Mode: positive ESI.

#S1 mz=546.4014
529.3735 100 C29H53O8+ (loss of NH3)
403.2323 97 C20H35O8+
291.2326 38 C19H31O2+
546.3981 30 C29H56NO8+ (precursor)
530.3758 29
404.2357 20
335.2575 17
315.1783 10 C16H27O6+
359.2053 10 C18H31O7+
292.2351 9
531.3766 8
121.0662 8
528.4000 7
133.0880 6
273.2166 4
510.3953 4
91.0509 4
336.2531 4
511.3831 3
317.2459 3
485.3475 3
297.1727 3
105.0681 3
107.0802 2
441.3139 2
135.1106 2
118.0770 2
119.0825 2
Assignment: Likely formula C29H52O8 ([M+NH4]+, ion C29H56NO8+). Likely class: Benzene and substituted derivatives. Eluted at 1533 s.
Possible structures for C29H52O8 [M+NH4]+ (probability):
- CCCCCCC(C)(C)c1ccc(OCCOCCOCCOCCOCCOCCOCCO)cc1: 0.08
- CCCCCCCCCc1ccc(OCCOCCOCCOCCOCCOCCOCCO)cc1: 0.05
- not listed: 0.87

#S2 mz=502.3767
359.2080 100 C18H31O7+
485.3486 54 C27H49O7+ (loss of NH3)
291.2275 32
486.3500 21
360.2115 18
315.1770 8 C16H27O6+
277.2193 8
335.2630 7
271.1598 6
500.3487 6
119.0844 5 C9H11+
121.0629 5 C8H9O+
321.2353 5
273.2193 5 C19H29O+
361.2064 5
487.3383 4
133.0832 4
336.2591 4
278.2242 4
107.0480 4
485.5255 4
91.0498 3
486.2066 3
499.2973 3
105.0698 3
475.3920 3
135.0849 3
307.2513 3
Assignment: Likely formula C27H48O7 ([M+NH4]+, ion C27H52NO7+). A better scan would help confirm this. Eluted at 1534 s.
Possible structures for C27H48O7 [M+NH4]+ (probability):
- CCCCCCC(C)(C)c1ccc(OCCOCCOCCOCCOCCOCCO)cc1: 0.13
- CCCCCCCCCc1ccc(OCCOCCOCCOCCOCCOCCO)cc1: 0.03
- not listed: 0.84

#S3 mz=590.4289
573.4001 100 C31H57O9+ (loss of NH3)
590.4279 70 C31H60NO9+ (precursor)
574.4017 38
447.2587 36 C22H39O9+
291.2315 32 C19H31O2+
335.2575 17
133.0842 11
121.0647 8 C8H9O+
448.2657 8
575.4059 7
292.2326 6
359.2066 4 C18H31O7+
317.2470 4
403.2308 4
529.3737 4
336.2598 4
485.3439 3
105.0710 3
273.2220 2
379.2837 2
91.0490 2
Assignment: Ion formula probably C31H60NO9+. Eluted at 1542 s.
Possible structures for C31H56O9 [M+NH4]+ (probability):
- CCCCCCCCCc1ccc(OCCOCCOCCOCCOCCOCCOCCOCCO)cc1: 0.13
- CCCCCCC(C)(C)c1ccc(OCCOCCOCCOCCOCCOCCOCCOCCO)cc1: 0.07
- not listed: 0.80

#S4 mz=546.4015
529.3741 100 C29H53O8+ (loss of NH3)
403.2329 73 C20H35O8+
291.2322 40 C19H31O2+
530.3781 32
546.3989 32 C29H56NO8+ (precursor)
335.2581 20
404.2346 14
133.0840 12
121.0633 11 C8H9O+
315.1809 8 C16H27O6+
292.2354 7
531.3789 7
359.2075 6 C18H31O7+
485.3461 5 C27H49O7+ (loss of C2H7NO)
336.2601 4
317.2434 3
273.2184 2
107.0766 2
316.1794 2
91.0539 2
271.1525 2
Assignment: Likely formula C29H52O8 ([M+NH4]+, ion C29H56NO8+). Likely class: Benzene and substituted derivatives. Eluted at 1545 s.
Possible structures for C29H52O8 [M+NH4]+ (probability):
- CCCCCCC(C)(C)c1ccc(OCCOCCOCCOCCOCCOCCOCCO)cc1: 0.08
- CCCCCCCCCc1ccc(OCCOCCOCCOCCOCCOCCOCCO)cc1: 0.05
- not listed: 0.87

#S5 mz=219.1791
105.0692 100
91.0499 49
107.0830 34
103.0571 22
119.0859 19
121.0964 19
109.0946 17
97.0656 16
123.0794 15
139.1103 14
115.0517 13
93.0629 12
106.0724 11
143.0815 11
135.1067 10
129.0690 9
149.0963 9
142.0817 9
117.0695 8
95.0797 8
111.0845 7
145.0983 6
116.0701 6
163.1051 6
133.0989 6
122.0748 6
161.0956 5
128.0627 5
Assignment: Fragments with one fitting formula: 116.0701 C5H10NO2+. Eluted at 1545 s.

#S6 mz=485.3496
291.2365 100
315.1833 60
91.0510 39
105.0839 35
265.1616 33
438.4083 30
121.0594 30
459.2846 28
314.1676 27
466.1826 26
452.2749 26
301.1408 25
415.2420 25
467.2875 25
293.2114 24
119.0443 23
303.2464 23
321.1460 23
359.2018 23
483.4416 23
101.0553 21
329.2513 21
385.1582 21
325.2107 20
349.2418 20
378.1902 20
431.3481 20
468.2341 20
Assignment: Composition C27H49O7+; not identified further. This ion alone may not settle the call. Some main peaks are unassigned, so the spectrum may be mixed. Eluted at 1551 s.

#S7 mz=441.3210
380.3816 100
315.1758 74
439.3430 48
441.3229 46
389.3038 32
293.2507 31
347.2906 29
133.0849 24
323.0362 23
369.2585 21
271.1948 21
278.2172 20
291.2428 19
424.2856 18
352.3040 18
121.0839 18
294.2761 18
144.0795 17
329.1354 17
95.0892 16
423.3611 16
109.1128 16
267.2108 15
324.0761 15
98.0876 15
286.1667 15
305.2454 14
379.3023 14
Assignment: Composition C25H45O6+; not identified further. This ion alone may not settle the call. Some main peaks are unassigned, so the spectrum may be mixed. Eluted at 1555 s.

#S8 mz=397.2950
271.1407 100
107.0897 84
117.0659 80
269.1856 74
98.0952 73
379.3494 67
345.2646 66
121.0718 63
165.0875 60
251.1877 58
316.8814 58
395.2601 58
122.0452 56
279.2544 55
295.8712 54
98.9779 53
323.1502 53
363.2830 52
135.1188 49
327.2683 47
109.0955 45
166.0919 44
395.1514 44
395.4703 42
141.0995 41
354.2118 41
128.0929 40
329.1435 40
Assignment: Composition C23H41O5+; not identified further. This ion alone may not settle the call. Eluted at 1559 s.

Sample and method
Source: Streptomyces
Acquired on: micrOTOF-Q II
Study design: Marine bacteria isolates were grown in A1 liquid medium and extracted with ethyl acetate for molecular networking. Isolates are annotated with insecticidal and cytotoxic activity and origin.
Extract: ethyl acetate
Insecticidal activity class: C
Method: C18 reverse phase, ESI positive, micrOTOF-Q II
Medium: A1 liquid medium
Material: bacterial culture extract
Setting: deep sea
Title: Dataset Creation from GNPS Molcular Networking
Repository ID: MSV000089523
